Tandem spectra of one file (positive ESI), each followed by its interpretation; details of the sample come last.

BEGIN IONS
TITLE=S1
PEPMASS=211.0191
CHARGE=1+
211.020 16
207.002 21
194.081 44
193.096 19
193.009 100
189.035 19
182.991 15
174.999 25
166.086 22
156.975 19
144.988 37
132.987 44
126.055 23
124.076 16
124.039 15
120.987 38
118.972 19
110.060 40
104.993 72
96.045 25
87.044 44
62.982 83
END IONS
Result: Losses from the precursor: H2O to 193.009, 2 H2O to 174.999. By mass alone: 124.039 C6H6NO2+, 96.045 C5H6NO+. Observed at 20 s.

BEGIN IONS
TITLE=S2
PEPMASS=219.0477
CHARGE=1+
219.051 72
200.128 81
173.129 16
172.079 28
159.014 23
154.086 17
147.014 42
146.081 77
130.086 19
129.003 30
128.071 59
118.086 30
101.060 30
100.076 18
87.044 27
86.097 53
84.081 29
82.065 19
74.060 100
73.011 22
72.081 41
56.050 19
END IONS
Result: By mass alone: 87.044 C4H7O2+, 56.050 C3H6N+. Observed at 21 s.

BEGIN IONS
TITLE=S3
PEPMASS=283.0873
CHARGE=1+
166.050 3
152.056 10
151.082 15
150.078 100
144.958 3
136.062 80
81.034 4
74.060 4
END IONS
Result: No annotation. Observed at 27 s.

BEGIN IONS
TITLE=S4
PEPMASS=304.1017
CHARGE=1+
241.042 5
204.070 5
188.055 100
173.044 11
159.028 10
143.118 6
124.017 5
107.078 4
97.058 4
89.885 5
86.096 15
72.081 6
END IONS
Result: Ion C11H15N5NaO4+, likely [M+Na]+ of C11H15N5O4; structure open. Likely class: Purine nucleosides. (p = 0.87). Observed at 28 s.
Peak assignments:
  72.081: C4H10N+
  86.096: C5H12N+
  159.028: C5H4N4NaO+
  173.044: C6H6N4NaO+
  188.055: C6H7N5NaO+

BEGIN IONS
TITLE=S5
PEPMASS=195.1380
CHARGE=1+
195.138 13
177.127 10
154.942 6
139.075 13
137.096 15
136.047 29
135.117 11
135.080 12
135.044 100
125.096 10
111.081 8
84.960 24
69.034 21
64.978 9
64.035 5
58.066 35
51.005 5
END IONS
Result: Ion C12H19O2+, likely [M+H]+ of C12H18O2; structure open. Observed at 90 s.

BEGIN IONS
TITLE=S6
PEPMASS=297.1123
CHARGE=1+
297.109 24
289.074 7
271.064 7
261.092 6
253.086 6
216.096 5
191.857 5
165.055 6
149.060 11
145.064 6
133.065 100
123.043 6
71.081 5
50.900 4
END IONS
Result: The ion is C18H17O4+. (p = 1.00). Observed at 218 s.
Chance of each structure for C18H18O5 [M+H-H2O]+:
  0.24 4-Hydroxyenterolactone, O=C1OCC(Cc2cccc(O)c2)C1Cc1ccc(O)c(O)c1
  0.20 5-Hydroxyenterolactone, O=C1OCC(Cc2cccc(O)c2)C1Cc1cc(O)cc(O)c1
  0.09 6-Hydroxyenterolactone, O=C1OCC(Cc2cccc(O)c2)C1Cc1cc(O)ccc1O
  0.04 2-Hydroxyenterolactone, O=C1OCC(Cc2cccc(O)c2)C1Cc1cccc(O)c1O
  0.43 not listed
Peak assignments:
  123.043: C7H7O2+
  133.065: C9H9O+
  145.064: C10H9O+
  149.060: C9H9O2+
  165.055: C9H9O3+
  253.086: C16H13O3+ (C2H4O lost)
  261.092: C18H13O2+ (2 H2O lost)
  297.109: C18H17O4+ (precursor)

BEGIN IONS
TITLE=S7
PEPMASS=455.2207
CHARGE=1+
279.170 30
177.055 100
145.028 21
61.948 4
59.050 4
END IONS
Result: Candidate ion formulas, none certain: C22H35N2O6S+ (score 0.15, explains 83%). Observed at 231 s.

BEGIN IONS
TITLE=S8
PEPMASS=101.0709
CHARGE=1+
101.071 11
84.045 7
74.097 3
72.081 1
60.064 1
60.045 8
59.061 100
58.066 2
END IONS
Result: Ion C4H9N2O+, likely [M+H]+ of C4H8N2O; structure open. Likely class: Carboxylic acids and derivatives. (p = 0.82). Observed at 707 s.
Chance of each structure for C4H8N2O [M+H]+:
  0.20 N-(1-aminoethylidene)acetamide, CC(=O)N=C(C)N
  0.05 N-(methyliminomethyl)acetamide, CN=CNC(C)=O
  0.75 not listed
Peak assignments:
  59.061: C2H7N2+ (C2H2O lost)
  60.045: C2H6NO+ (C2H3N lost)
  84.045: C4H6NO+ (NH3 lost)
  101.071: C4H9N2O+ (precursor)

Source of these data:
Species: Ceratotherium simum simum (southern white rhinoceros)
Instrument: Q Exactive
This injection: sex: female; latitude and longitude as deposited: 32.88 N, 117.23 W; health: healthy; material: feces; setting: zoo; extract: methanol-water (1:1); method: C18 reverse phase, positive ESI, Q Exactive
Data set: SD Zoo - Rhino fecal samples 2019
Tags: Rhino, fecal
